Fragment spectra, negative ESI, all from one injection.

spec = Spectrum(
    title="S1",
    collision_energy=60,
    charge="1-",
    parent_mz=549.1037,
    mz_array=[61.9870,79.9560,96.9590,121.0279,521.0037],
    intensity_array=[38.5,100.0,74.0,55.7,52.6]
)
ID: Likely inorganic or metal-containing ion. (p = 0.65). Retention 323 s.

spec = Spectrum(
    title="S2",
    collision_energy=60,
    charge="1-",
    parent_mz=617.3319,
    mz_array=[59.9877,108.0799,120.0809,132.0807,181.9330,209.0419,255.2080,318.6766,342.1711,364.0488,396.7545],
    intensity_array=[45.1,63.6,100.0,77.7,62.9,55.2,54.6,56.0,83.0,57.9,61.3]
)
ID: Tentative composition C32H48F3O8-. Another ion of the same compound would help confirm this. Some main peaks are unassigned, so the spectrum may be mixed. Retention 323 s.

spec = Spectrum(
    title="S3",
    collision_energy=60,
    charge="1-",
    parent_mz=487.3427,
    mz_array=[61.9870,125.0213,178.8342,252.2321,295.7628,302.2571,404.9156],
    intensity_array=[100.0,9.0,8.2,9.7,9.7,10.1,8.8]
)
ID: Tentative composition C30H47O5-. This scan alone may not settle the call. Some main peaks are unassigned, so the spectrum may be mixed. Retention 325 s.

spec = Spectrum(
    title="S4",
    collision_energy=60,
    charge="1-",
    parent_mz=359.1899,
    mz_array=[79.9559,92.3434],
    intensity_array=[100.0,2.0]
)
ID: Tentative composition C18H31O5S-. Another ion of the same compound would help confirm this. Retention 327 s.

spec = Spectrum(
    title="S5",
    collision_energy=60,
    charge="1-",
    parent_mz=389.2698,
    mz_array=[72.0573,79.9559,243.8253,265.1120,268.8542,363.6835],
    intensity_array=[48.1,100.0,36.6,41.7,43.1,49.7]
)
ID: Tentative composition C24H37O4-. Some main peaks are unassigned, so the spectrum may be mixed. Retention 327 s.

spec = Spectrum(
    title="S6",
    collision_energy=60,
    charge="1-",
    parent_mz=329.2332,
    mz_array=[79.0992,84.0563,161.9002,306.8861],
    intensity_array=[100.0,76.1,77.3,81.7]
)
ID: Tentative composition C18H33O5-. Some main peaks are unassigned, so the spectrum may be mixed. Retention 328 s.

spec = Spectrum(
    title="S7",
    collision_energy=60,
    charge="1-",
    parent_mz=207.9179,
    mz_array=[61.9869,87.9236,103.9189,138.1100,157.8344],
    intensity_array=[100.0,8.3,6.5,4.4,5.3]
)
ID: Likely inorganic or metal-containing ion. This scan alone may not settle the call. (p = 0.78). Retention 329 s.

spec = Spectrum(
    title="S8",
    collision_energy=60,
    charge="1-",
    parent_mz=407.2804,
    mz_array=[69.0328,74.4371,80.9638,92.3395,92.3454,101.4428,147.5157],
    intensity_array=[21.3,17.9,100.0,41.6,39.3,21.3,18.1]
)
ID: Tentative composition C24H39O5-. This scan alone may not settle the call. Some main peaks are unassigned, so the spectrum may be mixed. Retention 329 s.

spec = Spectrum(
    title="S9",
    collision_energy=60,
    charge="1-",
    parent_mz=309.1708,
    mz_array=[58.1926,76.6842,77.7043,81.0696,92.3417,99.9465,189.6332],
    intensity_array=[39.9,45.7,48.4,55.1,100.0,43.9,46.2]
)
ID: Tentative composition C17H25O5-. This scan alone may not settle the call. Some main peaks are unassigned, so the spectrum may be mixed. Retention 330 s.

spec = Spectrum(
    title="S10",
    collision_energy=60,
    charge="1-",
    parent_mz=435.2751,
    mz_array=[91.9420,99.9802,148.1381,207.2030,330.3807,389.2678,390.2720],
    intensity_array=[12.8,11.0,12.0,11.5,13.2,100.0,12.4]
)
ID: Tentative composition C25H39O6-. Retention 332 s.

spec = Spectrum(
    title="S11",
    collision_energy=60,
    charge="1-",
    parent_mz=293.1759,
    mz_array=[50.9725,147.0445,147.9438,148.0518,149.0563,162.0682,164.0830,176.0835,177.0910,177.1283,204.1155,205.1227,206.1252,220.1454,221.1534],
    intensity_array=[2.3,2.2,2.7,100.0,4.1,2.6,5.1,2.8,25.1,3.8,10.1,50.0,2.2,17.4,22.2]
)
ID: Composition C17H25O4-; not identified further. Retention 332 s.

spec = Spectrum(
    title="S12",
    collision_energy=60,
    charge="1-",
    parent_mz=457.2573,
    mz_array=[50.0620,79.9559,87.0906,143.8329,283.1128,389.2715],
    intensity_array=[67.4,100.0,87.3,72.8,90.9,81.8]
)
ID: Tentative composition C25H38NaO6-. Another ion of the same compound would help confirm this. Some main peaks are unassigned, so the spectrum may be mixed. Retention 334 s.

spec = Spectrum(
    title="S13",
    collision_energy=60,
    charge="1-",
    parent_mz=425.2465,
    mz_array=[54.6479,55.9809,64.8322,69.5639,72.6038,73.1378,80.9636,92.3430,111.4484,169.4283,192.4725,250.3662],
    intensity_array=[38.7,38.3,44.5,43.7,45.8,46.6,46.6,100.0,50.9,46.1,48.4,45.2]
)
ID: Tentative composition C24H38ClO4-. Another ion of the same compound would help confirm this. Some main peaks are unassigned, so the spectrum may be mixed. Retention 336 s.

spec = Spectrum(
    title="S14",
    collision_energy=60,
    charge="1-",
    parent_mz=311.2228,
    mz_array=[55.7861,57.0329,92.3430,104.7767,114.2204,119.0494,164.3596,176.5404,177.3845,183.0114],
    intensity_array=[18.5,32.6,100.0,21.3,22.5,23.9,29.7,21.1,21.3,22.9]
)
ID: Tentative composition C18H31O4-. Some main peaks are unassigned, so the spectrum may be mixed. Retention 336 s.

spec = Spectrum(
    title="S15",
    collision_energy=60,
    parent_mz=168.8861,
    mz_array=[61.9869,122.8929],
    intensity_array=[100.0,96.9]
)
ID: Likely inorganic or metal-containing ion. (p = 0.65). Retention 340 s.

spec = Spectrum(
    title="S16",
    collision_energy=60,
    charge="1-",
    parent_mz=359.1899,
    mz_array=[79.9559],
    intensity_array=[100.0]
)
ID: Composition C18H31O5S-; not identified further. Another ion of the same compound would help confirm this. Retention 340 s.

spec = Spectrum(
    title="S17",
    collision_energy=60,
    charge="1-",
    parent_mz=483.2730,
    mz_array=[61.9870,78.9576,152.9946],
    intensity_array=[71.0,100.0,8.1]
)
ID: Tentative composition C22H44O9P-. Retention 342 s.

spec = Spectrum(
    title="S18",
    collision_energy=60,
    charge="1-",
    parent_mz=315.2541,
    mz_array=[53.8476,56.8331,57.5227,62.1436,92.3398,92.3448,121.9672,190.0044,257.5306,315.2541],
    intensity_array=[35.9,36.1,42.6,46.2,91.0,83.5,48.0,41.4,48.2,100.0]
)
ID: Tentative composition C18H35O4-. This scan alone may not settle the call. Some main peaks are unassigned, so the spectrum may be mixed. Retention 342 s.

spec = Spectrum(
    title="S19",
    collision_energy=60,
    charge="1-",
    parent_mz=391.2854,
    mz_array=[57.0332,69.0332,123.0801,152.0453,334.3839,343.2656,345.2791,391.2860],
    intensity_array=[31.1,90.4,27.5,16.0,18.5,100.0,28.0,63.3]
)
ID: Composition C24H39O4-; not identified further. Retention 343 s.

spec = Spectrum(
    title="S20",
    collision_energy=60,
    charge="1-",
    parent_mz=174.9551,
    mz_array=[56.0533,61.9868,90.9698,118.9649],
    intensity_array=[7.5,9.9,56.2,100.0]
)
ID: Likely inorganic or metal-containing ion. (p = 0.80). Retention 343 s.

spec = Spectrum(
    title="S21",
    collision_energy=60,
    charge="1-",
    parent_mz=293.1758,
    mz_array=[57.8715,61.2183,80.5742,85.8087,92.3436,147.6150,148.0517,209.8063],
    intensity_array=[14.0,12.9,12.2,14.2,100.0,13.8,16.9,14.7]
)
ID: Tentative composition C17H25O4-. This scan alone may not settle the call. Some main peaks are unassigned, so the spectrum may be mixed. Retention 344 s.

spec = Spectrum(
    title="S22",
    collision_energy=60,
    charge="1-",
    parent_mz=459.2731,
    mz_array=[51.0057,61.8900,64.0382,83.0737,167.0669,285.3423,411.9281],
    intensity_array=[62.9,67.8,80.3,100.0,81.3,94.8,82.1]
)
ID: Tentative composition C25H40NaO6-. Another ion of the same compound would help confirm this. Some main peaks are unassigned, so the spectrum may be mixed. Retention 345 s.

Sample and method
MS platform: Thermo Q Exactive Orbitrap
Sample: run type: pooled QC; material: Feces; chromatography: Reversed phase; ACQUITY UPLC HSS T3 (100 x 2.1mm, 1.8um); duration: 2 weeks
Project: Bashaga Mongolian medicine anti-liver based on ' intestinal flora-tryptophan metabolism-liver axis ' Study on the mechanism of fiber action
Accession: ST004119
